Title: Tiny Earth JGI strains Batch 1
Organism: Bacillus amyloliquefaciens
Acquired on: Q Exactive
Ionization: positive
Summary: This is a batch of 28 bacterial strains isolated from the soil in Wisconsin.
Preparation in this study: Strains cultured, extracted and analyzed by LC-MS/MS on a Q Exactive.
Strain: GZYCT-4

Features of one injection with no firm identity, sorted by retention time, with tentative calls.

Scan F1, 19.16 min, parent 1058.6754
mz:267.1689 height:4 id:C12H24N2NaO3+
mz:320.2316 height:18 id:C16H31N3NaO2+
mz:347.2435 height:1
mz:365.2532 height:10
mz:366.2369 height:3
mz:368.1796 height:3
mz:374.2310 height:4
mz:375.2738 height:4
mz:391.2687 height:29
mz:463.2542 height:13
mz:481.2647 height:24
mz:572.4031 height:5
mz:594.3488 height:15
mz:671.4739 height:18
mz:707.4330 height:15
mz:716.4977 height:4
mz:742.5091 height:18
mz:814.4960 height:12
mz:832.5069 height:14
mz:945.5889 height:14
mz:986.6931 height:4
mz:1058.6741 height:100 id:C53H93N7NaO13+ (precursor)
ID: Likely formula C53H93N7O13 ([M+Na]+, ion C53H93N7NaO13+).
Structure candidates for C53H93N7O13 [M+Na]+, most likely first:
Surfactin C, CC(C)CCCCCCCCCC1CC(O)=NC(CCC(=O)O)C(O)=NC(CC(C)C)C(O)=NC(CC(C)C)C(O)=NC(C(C)C)C(O)=NC(CC(=O)O)C(O)=NC(CC(C)C)C(O)=NC(CC(C)C)C(=O)O1: 0.30
CC(C)CCCCCCCCCCC1OC(=O)C(CC(C)C)NC(=O)C(CC(C)C)NC(=O)C(CC(=O)O)NC(=O)C(C(C)C)NC(=O)C(CC(C)C)NC(=O)C(CC(C)C)NC(=O)C(CCC(=O)O)NC1=O: 0.10
CCCCCCCCCCCCC1CC(=O)NC(CCC(=O)O)C(=O)NC(CC(C)C)C(=O)NC(CC(C)C)C(=O)NC(C(C)C)C(=O)NC(CC(=O)O)C(=O)NC(CC(C)C)C(=O)NC(CC(C)C)C(=O)O1: 0.10
CCC(C)CCCCCCCCC1CC(O)=NC(CCC(=O)O)C(O)=NC(CC(C)C)C(O)=NC(CC(C)C)C(O)=NC(C(C)C)C(O)=NC(CC(=O)O)C(O)=NC(CC(C)C)C(O)=NC(CC(C)C)C(=O)O1: 0.06
CCC(C)CCCCCCCCC1CC(=O)NC(CCC(=O)O)C(=O)NC(CC(C)C)C(=O)NC(CC(C)C)C(=O)NC(C(C)C)C(=O)NC(CC(=O)O)C(=O)NC(CC(C)C)C(=O)NC(C(C)CC)C(=O)O1: 0.06
not listed: 0.38

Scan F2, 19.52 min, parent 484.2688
mz:57.0707 height:4 id:C4H9+
mz:60.0452 height:5 id:C2H6NO+
mz:69.0709 height:4
mz:71.0863 height:4
mz:83.0557 height:3
mz:88.0400 height:42 id:C3H6NO2+
mz:93.0873 height:3
mz:97.1017 height:4
mz:106.0503 height:23 id:C3H8NO3+
mz:109.1018 height:5 id:C8H13+
mz:111.1177 height:4 id:C8H15+
mz:129.8842 height:4
mz:155.0107 height:23 id:C3H8O5P+
mz:170.0870 height:5
mz:198.1655 height:4
mz:295.3412 height:4
mz:299.2588 height:100 id:C18H35O3+ (loss of C3H8NO6P)
mz:305.0907 height:4
mz:312.2526 height:6
mz:345.0085 height:4
mz:379.2256 height:17 id:C18H36O6P+ (loss of C3H7NO3)
ID: Tentatively the lipid LPS 15:0 (C21H42NO9P, [M+H]+).

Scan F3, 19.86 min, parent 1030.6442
mz:133.9682 height:6
mz:212.8009 height:4
mz:235.9704 height:5
mz:290.0953 height:5
mz:302.3684 height:5
mz:320.2318 height:10 id:C16H31N3NaO2+
mz:340.8964 height:6
mz:367.7424 height:6
mz:391.2694 height:34
mz:457.7966 height:5
mz:459.0613 height:7
mz:463.2559 height:6
mz:481.2649 height:12
mz:643.4397 height:7
mz:714.4815 height:9
mz:786.4778 height:6
mz:1030.6415 height:100 id:C51H89N7NaO13+ (precursor)
ID: Tentatively CC(C)CCCCCCCCC1CC(=O)NC(CCC(=O)O)C(=O)NC(CC(C)C)C(=O)NC(CC(C)C)C(=O)NC(C(C)C)C(=O)NC(CC(=O)O)C(=O)NC(CC(C)C)C(=O)NC(C(C)C)C(=O)O1 or a related isomer (C51H89N7O13, [M+Na]+). Likely class: Peptidomimetics.
Structure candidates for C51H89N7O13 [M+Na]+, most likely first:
Surfactin A, CC(C)CCCCCCCC1CC(=O)NC(CCC(=O)O)C(=O)NC(CC(C)C)C(=O)NC(CC(C)C)C(=O)NC(C(C)C)C(=O)NC(CC(=O)O)C(=O)NC(CC(C)C)C(=O)NC(CC(C)C)C(=O)O1: 0.26
CCC(C)C1NC(=O)C(CC(C)C)NC(=O)C(CC(=O)O)NC(=O)C(C(C)C)NC(=O)C(CC(C)C)NC(=O)C(CC(C)C)NC(=O)C(CCC(=O)O)NC(=O)CC(CCCCCCCC(C)C)OC1=O: 0.08
CCC(C)CCCCCCC1CC(=O)NC(CCC(=O)O)C(=O)NC(CC(C)C)C(=O)NC(CC(C)C)C(=O)NC(C(C)C)C(=O)NC(CC(=O)O)C(=O)NC(CC(C)C)C(=O)NC(C(C)CC)C(=O)O1: 0.05
CCC(C)CCCCCCC1CC(=O)NC(CCC(=O)O)C(=O)NC(CC(C)C)C(=O)NC(CC(C)C)C(=O)NC(C(C)C)C(=O)NC(CC(=O)O)C(=O)NC(CC(C)C)C(=O)NC(CC(C)C)C(=O)O1: 0.04
CC(C)CCCCCCCCC1CC(=O)NC(CCC(=O)O)C(=O)NC(CC(C)C)C(=O)NC(CC(C)C)C(=O)NC(C(C)C)C(=O)NC(CC(=O)O)C(=O)NC(CC(C)C)C(=O)NC(C(C)C)C(=O)O1: 0.03
not listed: 0.54

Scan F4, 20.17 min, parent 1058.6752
mz:94.1280 height:2
mz:100.1292 height:3
mz:120.0591 height:2
mz:122.9942 height:2
mz:271.9466 height:3
mz:279.8591 height:3
mz:320.2321 height:5 id:C16H31N3NaO2+
mz:391.2688 height:12
mz:463.2547 height:4
mz:481.2640 height:12
mz:594.3469 height:6
mz:660.7899 height:3
mz:671.4757 height:6
mz:695.7871 height:3
mz:707.4341 height:4
mz:742.5112 height:11
mz:872.4108 height:4
mz:914.8439 height:3
mz:945.5887 height:11
mz:1058.6741 height:100 id:C53H93N7NaO13+ (precursor)
ID: Likely formula C53H93N7O13 ([M+Na]+, ion C53H93N7NaO13+). Likely class: Peptidomimetics.
Structure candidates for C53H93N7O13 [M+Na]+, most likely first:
Surfactin C, CC(C)CCCCCCCCCC1CC(O)=NC(CCC(=O)O)C(O)=NC(CC(C)C)C(O)=NC(CC(C)C)C(O)=NC(C(C)C)C(O)=NC(CC(=O)O)C(O)=NC(CC(C)C)C(O)=NC(CC(C)C)C(=O)O1: 0.13
[Ile7]-surfactin, CCC(C)C1NC(=O)C(CC(C)C)NC(=O)C(CC(=O)O)NC(=O)C(C(C)C)NC(=O)C(CC(C)C)NC(=O)C(CC(C)C)NC(=O)C(CCC(=O)O)NC(=O)CC(CCCCCCCCCC(C)C)OC1=O: 0.06
CCCCCCCCCCCCC1CC(=O)NC(CCC(=O)O)C(=O)NC(CC(C)C)C(=O)NC(CC(C)C)C(=O)NC(C(C)C)C(=O)NC(CC(=O)O)C(=O)NC(CC(C)C)C(=O)NC(CC(C)C)C(=O)O1: 0.05
not listed: 0.76

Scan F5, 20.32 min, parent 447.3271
mz:67.0551 height:7 id:C5H7+
mz:81.0706 height:9 id:C6H9+
mz:93.0704 height:12 id:C7H9+
mz:95.0862 height:27 id:C7H11+
mz:105.0705 height:9 id:C8H9+
mz:107.0860 height:22 id:C8H11+
mz:119.0861 height:20 id:C9H11+
mz:121.1018 height:9 id:C9H13+
mz:133.1015 height:24 id:C10H13+
mz:145.1014 height:33 id:C11H13+
mz:147.1169 height:7 id:C11H15+
mz:159.1172 height:10 id:C12H15+
mz:161.1340 height:7 id:C12H17+
mz:166.0497 height:6
mz:173.1331 height:9 id:C13H17+
mz:187.1496 height:7 id:C14H19+
mz:213.1643 height:9 id:C16H21+
mz:275.8589 height:6
mz:289.0694 height:6
mz:295.1948 height:6
mz:370.4574 height:8
mz:447.3267 height:100 id:C31H43O2+ (precursor)
ID: Tentative composition C31H43O2+.

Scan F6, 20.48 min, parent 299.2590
mz:55.0551 height:2 id:C4H7+
mz:57.0344 height:14 id:C3H5O+
mz:57.0708 height:48 id:C4H9+
mz:67.0550 height:11 id:C5H7+
mz:69.0707 height:11 id:C5H9+
mz:71.0864 height:35 id:C5H11+
mz:81.0707 height:12 id:C6H9+
mz:83.0863 height:16 id:C6H11+
mz:85.1019 height:25 id:C6H13+
mz:93.9473 height:2
mz:95.0862 height:25 id:C7H11+
mz:97.1016 height:12 id:C7H13+
mz:109.1018 height:14 id:C8H13+ (loss of C10H22O3)
mz:111.1173 height:8 id:C8H15+ (loss of C10H20O3)
mz:123.1173 height:4 id:C9H15+ (loss of C9H20O3)
mz:137.1327 height:3 id:C10H17+ (loss of C8H18O3)
mz:190.8030 height:2
mz:210.1293 height:2
mz:243.2322 height:4 id:C15H31O2+ (loss of C3H4O)
mz:293.9721 height:2
mz:299.2588 height:100 id:C18H35O3+ (precursor)
ID: Probably MG 15:0, C18H36O4, as [M+H-H2O]+.

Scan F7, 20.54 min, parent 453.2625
mz:57.0708 height:6 id:C4H9+
mz:69.0708 height:3
mz:71.0863 height:15 id:C5H11+
mz:81.0706 height:5 id:C6H9+
mz:83.0862 height:4
mz:85.1020 height:5 id:C6H13+
mz:95.0861 height:7 id:C7H11+
mz:97.1015 height:4 id:C7H13+
mz:98.9849 height:6 id:H4O4P+
mz:155.0108 height:56 id:C3H8O5P+
mz:247.2623 height:4
mz:283.7071 height:4
mz:299.2589 height:100 id:C18H35O3+ (loss of C3H7O5P)
mz:301.8087 height:5
mz:369.8212 height:3
mz:416.8125 height:4
mz:435.2511 height:6 id:C21H40O7P+ (loss of H2O)
mz:447.3402 height:4
ID: Tentative composition C21H42O8P+. Likely class: Glycerophospholipids.

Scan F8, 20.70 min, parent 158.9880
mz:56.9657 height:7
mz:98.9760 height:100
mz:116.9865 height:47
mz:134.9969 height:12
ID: Reads as inorganic or metal-containing ion.

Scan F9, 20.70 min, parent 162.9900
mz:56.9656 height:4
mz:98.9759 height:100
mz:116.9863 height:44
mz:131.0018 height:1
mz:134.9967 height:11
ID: Reads as inorganic or metal-containing ion.

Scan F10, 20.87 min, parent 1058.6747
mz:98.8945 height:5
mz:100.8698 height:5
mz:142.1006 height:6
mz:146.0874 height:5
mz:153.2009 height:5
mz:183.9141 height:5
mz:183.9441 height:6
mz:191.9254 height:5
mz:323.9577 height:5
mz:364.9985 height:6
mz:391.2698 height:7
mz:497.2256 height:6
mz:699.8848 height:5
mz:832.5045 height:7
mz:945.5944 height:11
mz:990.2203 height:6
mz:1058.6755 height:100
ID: Surfactin C, CC(C)CCCCCCCCCC1CC(O)=NC(CCC(=O)O)C(O)=NC(CC(C)C)C(O)=NC(CC(C)C)C(O)=NC(C(C)C)C(O)=NC(CC(=O)O)C(O)=NC(CC(C)C)C(O)=NC(CC(C)C)C(=O)O1 or a close isomer (C53H93N7O13, [M+Na]+).

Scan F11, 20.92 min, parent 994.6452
mz:72.0816 height:22 id:C4H10N+
mz:84.0451 height:21 id:C4H6NO+
mz:86.0971 height:100 id:C5H12N+
mz:102.0556 height:12 id:C4H8NO2+
mz:185.1653 height:18 id:C10H21N2O+
mz:199.1811 height:32 id:C11H23N2O+
mz:201.1240 height:26 id:C9H17N2O3+
mz:213.1604 height:17 id:C11H21N2O2+
mz:227.1760 height:43 id:C12H23N2O2+
mz:229.1189 height:22 id:C10H17N2O4+
mz:310.2018 height:11 id:C17H28NO4+
mz:324.2177 height:21 id:C18H30NO4+
mz:328.1876 height:29 id:C15H26N3O5+
mz:328.2124 height:10 id:C17H30NO5+
mz:342.2032 height:10 id:C16H28N3O5+
mz:342.2284 height:15 id:C18H32NO5+
mz:441.2719 height:25
mz:441.2980 height:11
mz:455.3132 height:11 id:C24H43N2O6+
mz:671.4360 height:29
mz:685.4520 height:22
mz:994.6450 height:26 id:C50H88N7O13+ (precursor)
ID: Tentatively CC(C)CCCCCCCC1CC(=O)NC(CCC(=O)O)C(=O)NC(CC(C)C)C(=O)NC(CC(C)C)C(=O)NC(C(C)C)C(=O)NC(CC(=O)O)C(=O)NC(CC(C)C)C(=O)NC(C(C)C)C(=O)O1 or a related isomer (C50H87N7O13, [M+H]+). Likely class: Peptidomimetics.
Structure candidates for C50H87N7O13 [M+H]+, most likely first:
CC(C)CCCCCCCC1CC(=O)NC(CCC(=O)O)C(=O)NC(CC(C)C)C(=O)NC(CC(C)C)C(=O)NC(C(C)C)C(=O)NC(CC(=O)O)C(=O)NC(CC(C)C)C(=O)NC(C(C)C)C(=O)O1: 0.27
CCC(C)CCCCCCC1CC(=O)NC(CCC(=O)O)C(=O)NC(CC(C)C)C(=O)NC(CC(C)C)C(=O)NC(C(C)C)C(=O)NC(CC(=O)O)C(=O)NC(CC(C)C)C(=O)NC(C(C)C)C(=O)O1: 0.12
Lipopeptide NO, CC(C)CCCCCCC1CC(=O)NC(CCC(=O)O)C(=O)NC(CC(C)C)C(=O)NC(CC(C)C)C(=O)NC(C(C)C)C(=O)NC(CC(=O)O)C(=O)NC(CC(C)C)C(=O)NC(CC(C)C)C(=O)O1: 0.05
not listed: 0.56

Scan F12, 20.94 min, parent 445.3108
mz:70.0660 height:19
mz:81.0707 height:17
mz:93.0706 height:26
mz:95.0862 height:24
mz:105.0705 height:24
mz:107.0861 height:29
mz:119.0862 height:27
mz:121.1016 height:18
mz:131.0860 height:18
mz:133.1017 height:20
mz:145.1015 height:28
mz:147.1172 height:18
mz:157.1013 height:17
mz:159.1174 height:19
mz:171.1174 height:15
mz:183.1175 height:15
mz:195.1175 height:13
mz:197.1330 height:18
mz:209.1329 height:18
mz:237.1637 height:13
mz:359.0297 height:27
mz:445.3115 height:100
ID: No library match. No confident formula. Small ions: 171.1174 C13H15+, 159.1174 C12H15+, 157.1013 C12H13+, 147.1172 C11H15+, 145.1015 C11H13+, 133.1017 C10H13+, 131.0860 C10H11+, 121.1016 C9H13+, 119.0862 C9H11+, 107.0861 C8H11+, 105.0705 C8H9+, 95.0862 C7H11+, 93.0706 C7H9+.

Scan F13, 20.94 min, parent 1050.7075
mz:86.0972 height:100 id:C5H12N+
mz:199.1812 height:21 id:C11H23N2O+
mz:201.1239 height:24 id:C9H17N2O3+
mz:227.1760 height:52 id:C12H23N2O2+
mz:229.1185 height:18 id:C10H17N2O4+
mz:245.1860 height:10 id:C12H25N2O3+
mz:328.1885 height:10
mz:342.2038 height:10 id:C16H28N3O5+
mz:352.2477 height:11 id:C16H30N7O2+
mz:366.2647 height:18 id:C21H36NO4+
mz:384.2755 height:10 id:C21H38NO5+
mz:441.2725 height:33
mz:479.3493 height:10 id:C27H47N2O5+
mz:497.3603 height:18
mz:596.4282 height:10 id:C32H58N3O7+
mz:610.4458 height:23
mz:685.4521 height:84
mz:699.4665 height:41
mz:709.5114 height:26
mz:937.6208 height:22
mz:1032.6926 height:10
mz:1050.7161 height:58 id:C54H96N7O13+ (precursor)
ID: Likely Surfactin D, CC(C)CCCCCCCCCCC1CC(=O)NC(CCC(=O)O)C(=O)NC(CC(C)C)C(=O)NC(CC(C)C)C(=O)NC(C(C)C)C(=O)NC(CC(=O)O)C(=O)NC(CC(C)C)C(=O)NC(CC(C)C)C(=O)O1 or a close isomer (C54H95N7O13, [M+H]+). Likely class: Peptidomimetics.
Structure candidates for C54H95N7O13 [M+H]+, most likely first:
Surfactin D, CC(C)CCCCCCCCCCC1CC(=O)NC(CCC(=O)O)C(=O)NC(CC(C)C)C(=O)NC(CC(C)C)C(=O)NC(C(C)C)C(=O)NC(CC(=O)O)C(=O)NC(CC(C)C)C(=O)NC(CC(C)C)C(=O)O1: 0.15
CCCCCCCCCCCCCC1CC(=O)NC(CCC(=O)O)C(=O)NC(CC(C)C)C(=O)NC(CC(C)C)C(=O)NC(C(C)C)C(=O)NC(CC(=O)O)C(=O)NC(CC(C)C)C(=O)NC(CC(C)C)C(=O)O1 (in silico): 0.04
CCC(C)CCCCCCCCC1CC(=O)NC(CCC(=O)OC)C(=O)NC(CC(C)C)C(=O)NC(CC(C)C)C(=O)NC(C(C)C)C(=O)NC(CC(=O)O)C(=O)NC(CC(C)C)C(=O)NC(CC(C)C)C(=O)O1: 0.03
not listed: 0.78

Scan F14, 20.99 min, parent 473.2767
mz:70.0660 height:100 id:C4H8N+
mz:84.0452 height:25 id:C4H6NO+
mz:86.0971 height:8 id:C5H12N+
mz:98.0606 height:5 id:C5H8NO+
mz:102.0556 height:55 id:C4H8NO2+
mz:120.0813 height:13 id:C8H10N+
mz:126.0554 height:5 id:C6H8NO2+
mz:127.0869 height:3
mz:132.1024 height:5 id:C6H14NO2+
mz:183.1498 height:4
mz:195.1752 height:3
mz:212.2014 height:21 id:C13H26NO+
mz:217.1341 height:19 id:C13H17N2O+
mz:229.1552 height:20 id:C11H21N2O3+
mz:235.1563 height:5 id:C12H19N4O+
mz:245.1288 height:7 id:C14H17N2O2+
mz:263.1512 height:5 id:C13H19N4O2+
mz:279.1715 height:5 id:C15H23N2O3+ (loss of C10H14N2O2)
mz:314.2332 height:11 id:C17H32NO4+ (loss of C8H5N3O)
mz:342.2283 height:12 id:C18H32NO5+ (loss of C7H5N3)
mz:376.2224 height:5
mz:473.2770 height:7 id:C25H37N4O5+ (precursor)
ID: Tentative composition C25H37N4O5+. This spectrum alone may not be enough to confirm it.

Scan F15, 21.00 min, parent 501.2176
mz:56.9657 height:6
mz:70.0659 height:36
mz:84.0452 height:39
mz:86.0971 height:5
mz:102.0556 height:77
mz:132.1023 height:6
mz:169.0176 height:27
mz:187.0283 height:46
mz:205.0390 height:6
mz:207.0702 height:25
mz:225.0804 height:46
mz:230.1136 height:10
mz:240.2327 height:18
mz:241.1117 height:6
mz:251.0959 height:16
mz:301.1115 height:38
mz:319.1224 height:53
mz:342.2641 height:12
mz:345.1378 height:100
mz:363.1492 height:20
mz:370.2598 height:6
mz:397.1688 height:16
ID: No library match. No confident formula. Small ions: 132.1023 C6H14NO2+, 102.0556 C4H8NO2+, 86.0971 C5H12N+, 84.0452 C4H6NO+. Commonly read as 84.0452 (glutamate or glutamine fragment), though other structures fit.

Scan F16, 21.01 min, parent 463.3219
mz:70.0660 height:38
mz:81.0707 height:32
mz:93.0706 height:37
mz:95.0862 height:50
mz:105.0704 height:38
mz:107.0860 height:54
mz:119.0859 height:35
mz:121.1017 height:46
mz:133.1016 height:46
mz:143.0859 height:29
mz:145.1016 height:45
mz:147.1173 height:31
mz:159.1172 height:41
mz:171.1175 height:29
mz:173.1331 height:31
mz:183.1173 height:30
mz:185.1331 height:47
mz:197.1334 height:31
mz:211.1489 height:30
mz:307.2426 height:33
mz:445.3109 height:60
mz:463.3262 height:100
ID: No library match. No confident formula. Neutral losses: H2O to 445.3109. Small ions: 173.1331 C13H17+, 171.1175 C13H15+, 159.1172 C12H15+, 147.1173 C11H15+, 145.1016 C11H13+, 143.0859 C11H11+, 133.1016 C10H13+, 121.1017 C9H13+, 119.0859 C9H11+, 107.0860 C8H11+, 105.0704 C8H9+, 95.0862 C7H11+, 93.0706 C7H9+.

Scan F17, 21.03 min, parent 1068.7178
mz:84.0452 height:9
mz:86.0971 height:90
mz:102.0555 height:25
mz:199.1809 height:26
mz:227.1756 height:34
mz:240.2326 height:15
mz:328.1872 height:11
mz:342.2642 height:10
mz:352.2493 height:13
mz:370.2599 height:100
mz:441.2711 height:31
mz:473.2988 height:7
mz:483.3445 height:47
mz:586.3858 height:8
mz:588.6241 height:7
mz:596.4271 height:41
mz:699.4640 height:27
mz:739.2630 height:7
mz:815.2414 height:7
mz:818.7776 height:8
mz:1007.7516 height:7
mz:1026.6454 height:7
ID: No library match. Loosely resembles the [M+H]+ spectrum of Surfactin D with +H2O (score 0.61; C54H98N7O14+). No confident formula. Small ions: 102.0555 C4H8NO2+, 86.0971 C5H12N+. Commonly read as 86.0971 (leucine or isoleucine immonium), though other structures fit.

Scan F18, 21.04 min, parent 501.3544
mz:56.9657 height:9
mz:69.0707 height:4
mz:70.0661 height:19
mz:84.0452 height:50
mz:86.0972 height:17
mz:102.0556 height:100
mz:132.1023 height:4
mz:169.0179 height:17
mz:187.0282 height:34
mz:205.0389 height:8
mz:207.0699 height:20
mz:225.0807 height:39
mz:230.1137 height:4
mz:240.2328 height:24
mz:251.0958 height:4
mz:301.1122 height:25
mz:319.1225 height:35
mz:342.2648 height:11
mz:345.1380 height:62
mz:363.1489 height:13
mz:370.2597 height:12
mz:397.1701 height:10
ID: Likely formula C26H48N2O7 ([M+H]+, ion C26H49N2O7+).

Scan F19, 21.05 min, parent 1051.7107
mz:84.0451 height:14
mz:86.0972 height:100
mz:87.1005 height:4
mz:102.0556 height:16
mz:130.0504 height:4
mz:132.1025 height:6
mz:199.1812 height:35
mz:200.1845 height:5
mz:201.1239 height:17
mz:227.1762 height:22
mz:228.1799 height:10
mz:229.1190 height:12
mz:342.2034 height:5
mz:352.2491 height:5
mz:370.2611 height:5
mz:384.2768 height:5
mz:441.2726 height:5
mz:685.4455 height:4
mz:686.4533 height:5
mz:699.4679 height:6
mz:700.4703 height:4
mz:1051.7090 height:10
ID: Likely Surfactin D, CC(C)CCCCCCCCCCC1CC(=O)NC(CCC(=O)O)C(=O)NC(CC(C)C)C(=O)NC(CC(C)C)C(=O)NC(C(C)C)C(=O)NC(CC(=O)O)C(=O)NC(CC(C)C)C(=O)NC(CC(C)C)C(=O)O1 or a close isomer (C54H95N7O13, [M+H]+). The selected precursor is its M+1 isotope peak.

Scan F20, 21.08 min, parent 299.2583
mz:57.0345 height:14 id:C3H5O+
mz:57.0708 height:33 id:C4H9+
mz:60.0376 height:6
mz:69.0709 height:11 id:C5H9+
mz:71.0864 height:10 id:C5H11+
mz:81.0708 height:16 id:C6H9+
mz:83.0862 height:11 id:C6H11+
mz:95.0862 height:26 id:C7H11+
mz:97.1019 height:7 id:C7H13+
mz:109.1018 height:9 id:C8H13+ (loss of C10H22O3)
mz:127.1147 height:8
mz:131.9788 height:8
mz:134.0099 height:7
mz:175.0512 height:6
mz:185.0307 height:12
mz:231.0126 height:8
mz:274.8576 height:6
mz:290.2640 height:7
mz:299.2586 height:100 id:C18H35O3+ (precursor)
ID: Probably MG 15:0, C18H36O4, as [M+H-H2O]+.

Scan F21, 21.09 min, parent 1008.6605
mz:72.0816 height:17 id:C4H10N+
mz:84.0451 height:20 id:C4H6NO+
mz:86.0972 height:100 id:C5H12N+
mz:102.0556 height:12 id:C4H8NO2+
mz:185.1655 height:9 id:C10H21N2O+
mz:199.1810 height:27 id:C11H23N2O+
mz:201.1239 height:20 id:C9H17N2O3+
mz:213.1603 height:10 id:C11H21N2O2+
mz:227.1760 height:33 id:C12H23N2O2+
mz:229.1190 height:16 id:C10H17N2O4+
mz:324.2177 height:18 id:C18H30NO4+
mz:328.1873 height:19 id:C15H26N3O5+
mz:342.2032 height:10 id:C16H28N3O5+
mz:342.2281 height:17 id:C18H32NO5+
mz:395.2670 height:7 id:C20H35N4O4+
mz:437.3025 height:9 id:C24H41N2O5+
mz:441.2721 height:17
mz:455.3138 height:14
mz:568.3986 height:9
mz:671.4357 height:7
mz:685.4513 height:21
mz:1008.6609 height:16 id:C51H90N7O13+ (precursor)
ID: Likely formula C51H89N7O13 ([M+H]+, ion C51H90N7O13+). Likely class: Peptidomimetics.
Structure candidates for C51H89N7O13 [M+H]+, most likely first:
Surfactin A, CC(C)CCCCCCCC1CC(=O)NC(CCC(=O)O)C(=O)NC(CC(C)C)C(=O)NC(CC(C)C)C(=O)NC(C(C)C)C(=O)NC(CC(=O)O)C(=O)NC(CC(C)C)C(=O)NC(CC(C)C)C(=O)O1: 0.30
CCC(C)CCCCCCC1CC(=O)NC(CCC(=O)O)C(=O)NC(CC(C)C)C(=O)NC(CC(C)C)C(=O)NC(C(C)C)C(=O)NC(CC(=O)O)C(=O)NC(CC(C)C)C(=O)NC(C(C)CC)C(=O)O1: 0.16
CCC(C)CCCCCCC1CC(=O)NC(CCC(=O)O)C(=O)NC(CC(C)C)C(=O)NC(CC(C)C)C(=O)NC(C(C)C)C(=O)NC(CC(=O)O)C(=O)NC(CC(C)C)C(=O)NC(CC(C)C)C(=O)O1: 0.16
CCC(C)C1NC(=O)C(CC(C)C)NC(=O)C(CC(=O)O)NC(=O)C(C(C)C)NC(=O)C(CC(C)C)NC(=O)C(CC(C)C)NC(=O)C(CCC(=O)O)NC(=O)CC(CCCCCCCC(C)C)OC1=O: 0.13
not listed: 0.25

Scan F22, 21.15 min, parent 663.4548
mz:57.0708 height:9 id:C4H9+
mz:59.0836 height:4
mz:70.0658 height:6
mz:71.9269 height:4
mz:111.9296 height:4
mz:191.9936 height:4
mz:249.1491 height:5
mz:327.0797 height:15 id:C18H16O4P+
mz:343.3889 height:4
mz:353.9736 height:4
mz:383.1412 height:25 id:C22H24O4P+
mz:439.2049 height:60 id:C26H32O4P+
mz:472.7835 height:5
mz:483.5045 height:4
mz:495.2673 height:100 id:C30H40O4P+ (loss of C12H24)
mz:551.3286 height:52
mz:607.3919 height:20 id:C38H56O4P+ (loss of C4H8)
mz:656.7655 height:6
ID: Likely Tris(2,4-di-tert-butylphenyl)phosphate, CC(C)(C)c1ccc(OP(=O)(Oc2ccc(C(C)(C)C)cc2C(C)(C)C)Oc2ccc(C(C)(C)C)cc2C(C)(C)C)c(C(C)(C)C)c1 or a close isomer (C42H63O4P, [M+H]+).
Structure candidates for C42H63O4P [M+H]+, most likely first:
Tris(2,4-di-tert-butylphenyl)phosphate, CC(C)(C)c1ccc(OP(=O)(Oc2ccc(C(C)(C)C)cc2C(C)(C)C)Oc2ccc(C(C)(C)C)cc2C(C)(C)C)c(C(C)(C)C)c1: 0.30
tris(3,5-ditert-butylphenyl) phosphate, CC(C)(C)c1cc(OP(=O)(Oc2cc(C(C)(C)C)cc(C(C)(C)C)c2)Oc2cc(C(C)(C)C)cc(C(C)(C)C)c2)cc(C(C)(C)C)c1: 0.05
tris[2-(2,4,4-trimethylpentan-2-yl)phenyl] phosphate, CC(C)(C)CC(C)(C)c1ccccc1OP(=O)(Oc1ccccc1C(C)(C)CC(C)(C)C)Oc1ccccc1C(C)(C)CC(C)(C)C: 0.05
not listed: 0.60
